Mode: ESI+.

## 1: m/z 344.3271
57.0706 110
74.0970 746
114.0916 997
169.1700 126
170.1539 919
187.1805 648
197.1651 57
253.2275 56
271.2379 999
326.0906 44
Candidate ion formulas, none certain: C19H42N3O2+ 0.84. Top candidate: [M+H]+ of C19H41N3O2. Under C19H42N3O2+: peaks explained: 271.2379 C15H31N2O2+, 187.1805 C10H23N2O+, 170.1539 C10H20NO+, 169.1700 C10H21N2+, 114.0916 C6H12NO+, 74.0970 C4H12N+, 57.0706 C4H9+. Elutes at 6.1 min.

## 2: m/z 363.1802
71.0498 999 C4H7O+
74.0971 372
95.0858 213 C7H11+
119.0855 180 C9H11+
145.1009 197 C11H13+
157.1010 196 C12H13+
171.1168 231 C13H15+
199.1113 200 C14H15O+
239.1420 193
255.0769 318
257.1526 200
271.1686 259
285.1468 184
299.1611 288
317.1746 225 C19H25O4+ (loss of CH2O2)
327.1584 168
345.1697 297 C20H25O5+ (loss of H2O)
363.1856 299
Ion C20H27O6+, likely [M+H]+ of C20H26O6; structure open. Elutes at 6.1 min.

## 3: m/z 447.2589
74.0970 100
87.0445 52 C4H7O2+
89.0603 534 C4H9O2+
91.0546 76 C7H7+
93.0704 273 C7H9+
95.0495 53 C6H7O+
103.0546 49 C8H7+
114.0917 59
119.0495 34
121.0651 999 C8H9O+
133.0859 147 C6H13O3+
147.0802 62 C10H11O+
165.0911 188 C10H13O2+
Tentatively OCCOCCOCCOCCOCCOCCOCCOCCOc1ccccc1 (C22H38O9, [M+H]+). Elutes at 6.1 min.
Chance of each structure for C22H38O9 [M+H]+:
  0.62 OCCOCCOCCOCCOCCOCCOCCOCCOc1ccccc1
  0.38 none of these

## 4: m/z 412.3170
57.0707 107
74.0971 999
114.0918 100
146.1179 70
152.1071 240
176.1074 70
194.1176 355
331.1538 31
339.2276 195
Candidate ion formulas, none certain: C22H42N3O4+ 0.60. Top candidate: [M+H]+ of C22H41N3O4. Under C22H42N3O4+: peaks explained: 339.2276 C18H31N2O4+, 194.1176 C11H16NO2+, 176.1074 C11H14NO+, 152.1071 C9H14NO+, 146.1179 C7H16NO2+, 114.0918 C6H12NO+, 74.0971 C4H12N+, 57.0707 C4H9+. Elutes at 6.1 min.

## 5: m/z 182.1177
99.9803 32
117.9907 105
122.0968 61 C8H12N+ (loss of C2H4O2)
136.0011 122
150.0913 999 C9H12NO+ (loss of CH4O)
182.1171 87 precursor
Ion C10H16NO2+, likely [M+H]+ of C10H15NO2; structure open. Elutes at 6.2 min.

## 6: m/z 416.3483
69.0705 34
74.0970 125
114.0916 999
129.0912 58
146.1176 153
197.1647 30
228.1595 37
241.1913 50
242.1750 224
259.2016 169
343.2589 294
Candidate ion formulas, none certain: C22H46N3O4+ 0.83. Top candidate: [M+H]+ of C22H45N3O4. Under C22H46N3O4+: peaks explained: 343.2589 C18H35N2O4+, 259.2016 C13H27N2O3+, 242.1750 C13H24NO3+, 241.1913 C13H25N2O2+, 146.1176 C7H16NO2+, 129.0912 C7H13O2+, 114.0916 C6H12NO+, 74.0970 C4H12N+. Elutes at 6.2 min.

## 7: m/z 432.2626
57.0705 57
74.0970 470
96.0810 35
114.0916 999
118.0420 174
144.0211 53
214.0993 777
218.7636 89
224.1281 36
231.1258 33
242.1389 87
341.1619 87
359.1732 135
Fragments with one fitting formula: 114.0916 C6H12NO+, 74.0970 C4H12N+, 57.0705 C4H9+. Elutes at 6.2 min.

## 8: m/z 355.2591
69.0705 133 C5H9+
74.0969 88 C4H12N+
96.0810 130 C6H10N+
97.0649 55 C6H9O+
98.0967 46 C6H12N+
114.0916 262 C6H12NO+
119.0853 56 C9H11+
126.0914 131 C7H12NO+
129.0911 119 C7H13O2+
146.1178 143 C7H16NO2+
175.1116 71 C12H15O+
182.1537 75 C11H20NO+
192.1381 622 C12H18NO+
209.1650 169 C12H21N2O+
210.1488 999 C12H20NO2+
218.1830 135
308.8999 60
355.2599 248 precursor
Ion C19H35N2O4+, likely [M+H]+ of C19H34N2O4; structure open. Elutes at 6.2 min.
Chance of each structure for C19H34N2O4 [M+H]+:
  0.10 COC(=O)CCCCCNC(=O)CCCCCN1CCCCCC1=O (in silico)
  0.90 none of these

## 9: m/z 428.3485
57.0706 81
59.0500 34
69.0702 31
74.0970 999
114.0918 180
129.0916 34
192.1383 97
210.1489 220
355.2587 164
Fragments with one fitting formula: 114.0918 C6H12NO+, 74.0970 C4H12N+. Candidate ion formulas, none certain: C23H46N3O4+ 0.49. Elutes at 6.2 min.

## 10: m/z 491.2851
74.0970 172
87.0444 61 C4H7O2+
89.0602 617 C4H9O2+ from *CCOCCO
91.0545 62 C7H7+
93.0702 273 C7H9+
95.0493 53 C6H7O+ from *Oc1ccccc1
103.0543 41 C8H7+
105.0445 34
119.0492 32
121.0649 999 C8H9O+ from *CCOc1ccccc1
133.0857 170 C6H13O3+ from *CCOCCOCCO
147.0803 69 C10H11O+
149.0962 38
165.0909 184 C10H13O2+ from *CCOCCOc1ccccc1
Likely OCCOCCOCCOCCOCCOCCOCCOCCOCCOc1ccccc1 (C24H42O10, [M+H]+). Elutes at 6.2 min.
Chance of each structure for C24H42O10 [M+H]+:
  0.73 OCCOCCOCCOCCOCCOCCOCCOCCOCCOc1ccccc1
  0.27 none of these

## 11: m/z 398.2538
57.0705 97 C4H9+
74.0970 999 C4H12N+
114.0917 404 C6H12NO+
218.2337 45
218.2595 115
Best ion formula, uncertain: C21H36NO6+. Elutes at 6.2 min.

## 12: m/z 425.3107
57.0342 63 C3H5O+
59.0498 999 C3H7O+
74.0970 239
75.1002 45
114.0914 32
117.0913 123 C6H13O2+
217.2494 68
280.2263 45
Tentatively CC(O)COCC(C)OCC(C)OCC(C)OCC(C)OCC(C)OCC(C)O or a related isomer (C21H44O8, [M+H]+). Elutes at 6.3 min.
Chance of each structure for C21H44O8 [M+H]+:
  0.30 PPG (7), CC(O)COC(C)COC(C)COC(C)COC(C)COC(C)COC(C)CO
  0.04 CC(O)COCC(C)OCC(C)OCC(C)OCC(C)OCC(C)OCC(C)O
  0.66 none of these

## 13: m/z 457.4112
57.0707 51 C4H9+
74.0970 142 C4H12N+
96.0816 34
114.0916 999 C6H12NO+
169.1699 79 C10H21N2+
170.1540 627 C10H20NO+
187.1806 292 C10H23N2O+
209.1650 61 C12H21N2O+
282.2539 128 C16H32N3O+
283.2380 324 C16H31N2O2+
300.2644 183 C16H34N3O2+
366.3107 72
384.3221 536 C21H42N3O3+ (loss of C4H11N)
Best ion formula, uncertain: C25H53N4O3+. Elutes at 6.3 min.

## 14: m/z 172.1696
56.0502 8 C3H6N+
57.0706 30 C4H9+
58.0295 7 C2H4NO+
71.0497 9 C4H7O+
84.0812 7 C5H10N+ (loss of C5H12O)
89.9403 7
90.9037 42
112.1123 54 C7H14N+ (loss of C3H8O)
114.0916 113 C6H12NO+ (loss of C4H10)
128.1071 8 C7H14NO+ (loss of C3H8)
129.1149 83
130.1227 105 C7H16NO+ (loss of C3H6)
130.9664 8
131.9299 39
148.9770 23
149.9404 91
167.9509 8
172.1695 999 precursor
Tentatively WS-23, CNC(=O)C(C)(C(C)C)C(C)C (C10H21NO, [M+H]+). Elutes at 6.3 min.
Chance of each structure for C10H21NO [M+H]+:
  0.53 WS-23, CNC(=O)C(C)(C(C)C)C(C)C
  0.47 none of these

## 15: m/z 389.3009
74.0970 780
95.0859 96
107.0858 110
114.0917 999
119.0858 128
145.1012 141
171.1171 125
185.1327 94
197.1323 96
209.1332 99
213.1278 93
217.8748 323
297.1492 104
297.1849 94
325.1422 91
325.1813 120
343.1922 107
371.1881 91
Fragments with one fitting formula: 171.1171 C13H15+, 145.1012 C11H13+, 119.0858 C9H11+, 114.0917 C6H12NO+, 107.0858 C8H11+, 95.0859 C7H11+, 74.0970 C4H12N+. Elutes at 6.3 min.

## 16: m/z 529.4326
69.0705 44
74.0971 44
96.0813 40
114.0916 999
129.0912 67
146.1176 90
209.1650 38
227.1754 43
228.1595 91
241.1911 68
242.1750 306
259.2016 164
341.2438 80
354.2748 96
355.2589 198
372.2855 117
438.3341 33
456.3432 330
Fragments with one fitting formula: 146.1176 C7H16NO2+, 129.0912 C7H13O2+, 114.0916 C6H12NO+. Candidate ion formulas, none certain: C28H57N4O5+ 0.39. Elutes at 6.3 min.

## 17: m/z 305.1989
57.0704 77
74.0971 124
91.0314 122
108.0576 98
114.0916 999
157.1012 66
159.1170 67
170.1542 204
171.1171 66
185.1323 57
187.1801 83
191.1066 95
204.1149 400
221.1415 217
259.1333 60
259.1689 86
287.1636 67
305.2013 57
Fragments with one fitting formula: 171.1171 C13H15+, 170.1542 C10H20NO+, 159.1170 C12H15+, 157.1012 C12H13+, 114.0916 C6H12NO+, 57.0704 C4H9+. Elutes at 6.3 min.

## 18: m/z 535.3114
57.0707 35
74.0970 288
87.0446 86 C4H7O2+
89.0602 664 C4H9O2+
91.0547 78 C7H7+
93.0703 211 C7H9+
95.0494 43 C6H7O+
103.0547 38
114.0918 46
119.0859 38
121.0650 999 C8H9O+
133.0860 222 C6H13O3+
147.0806 90 C10H11O+
165.0914 187 C10H13O2+
203.1065 34
Tentatively OCCOCCOCCOCCOCCOCCOCCOCCOCCOCCOc1ccccc1 (C26H46O11, [M+H]+). Elutes at 6.3 min.
Chance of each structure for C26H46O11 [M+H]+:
  0.70 OCCOCCOCCOCCOCCOCCOCCOCCOCCOCCOc1ccccc1
  0.30 none of these

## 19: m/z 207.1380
105.0702 246 C8H9+
107.0859 370 C8H11+
109.1015 176 C8H13+ (loss of C5H6O2)
119.0857 700 C9H11+ (loss of C4H8O2)
133.1014 261 C10H13+ (loss of C3H6O2)
137.0963 162 C9H13O+ (loss of C4H6O)
143.0858 213 C11H11+ (loss of C2H8O2)
147.0804 166 C10H11O+ (loss of C3H8O)
147.1167 585 C11H15+ (loss of C2H4O2)
149.0961 237 C10H13O+ (loss of C3H6O)
151.0748 273 C9H11O2+ (loss of C4H8)
156.0934 327 C12H12+•
161.0958 229 C11H13O+ (loss of C2H6O)
161.1324 423 C12H17+ (loss of CH2O2)
165.1270 233 C11H17O+ (loss of C2H2O)
171.1169 999 C13H15+ (loss of 2 H2O)
189.1271 540 C13H17O+ (loss of H2O)
207.1374 701 precursor
Ion C13H19O2+, likely [M+H]+ of C13H18O2; structure open. Elutes at 6.3 min.

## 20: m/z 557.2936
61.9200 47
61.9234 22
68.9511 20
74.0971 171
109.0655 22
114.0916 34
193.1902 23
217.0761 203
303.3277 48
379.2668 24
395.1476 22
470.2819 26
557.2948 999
Ion formula C26H46NaO11+; adduct and structure open. Another ion of the same compound would help confirm this. Elutes at 6.4 min.

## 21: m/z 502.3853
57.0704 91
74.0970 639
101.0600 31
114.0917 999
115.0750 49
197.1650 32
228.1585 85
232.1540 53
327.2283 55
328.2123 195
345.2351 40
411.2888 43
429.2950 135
Fragments with one fitting formula: 114.0917 C6H12NO+, 74.0970 C4H12N+, 57.0704 C4H9+. Candidate ion formulas, none certain: C26H52N3O6+ 0.32. Elutes at 6.4 min.

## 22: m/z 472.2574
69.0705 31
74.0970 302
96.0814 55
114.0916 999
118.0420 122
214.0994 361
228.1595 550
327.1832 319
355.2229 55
Fragments with one fitting formula: 114.0916 C6H12NO+, 96.0814 C6H10N+, 74.0970 C4H12N+. Elutes at 6.4 min.

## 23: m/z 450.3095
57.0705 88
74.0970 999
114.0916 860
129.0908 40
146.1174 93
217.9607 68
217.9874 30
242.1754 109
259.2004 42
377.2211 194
Fragments with one fitting formula: 114.0916 C6H12NO+, 74.0970 C4H12N+. Elutes at 6.4 min.

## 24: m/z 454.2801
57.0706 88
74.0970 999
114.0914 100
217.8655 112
Fragments with one fitting formula: 114.0914 C6H12NO+, 74.0970 C4H12N+. Candidate ion formulas, none certain: C24H40NO7+ 0.51. Elutes at 6.4 min.

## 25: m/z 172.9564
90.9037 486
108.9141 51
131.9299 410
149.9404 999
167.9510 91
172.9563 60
Likely inorganic or metal-containing ion. Elutes at 6.4 min.

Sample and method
Source given for the study: environmental samples
Mass spectrometer: Q Exactive
This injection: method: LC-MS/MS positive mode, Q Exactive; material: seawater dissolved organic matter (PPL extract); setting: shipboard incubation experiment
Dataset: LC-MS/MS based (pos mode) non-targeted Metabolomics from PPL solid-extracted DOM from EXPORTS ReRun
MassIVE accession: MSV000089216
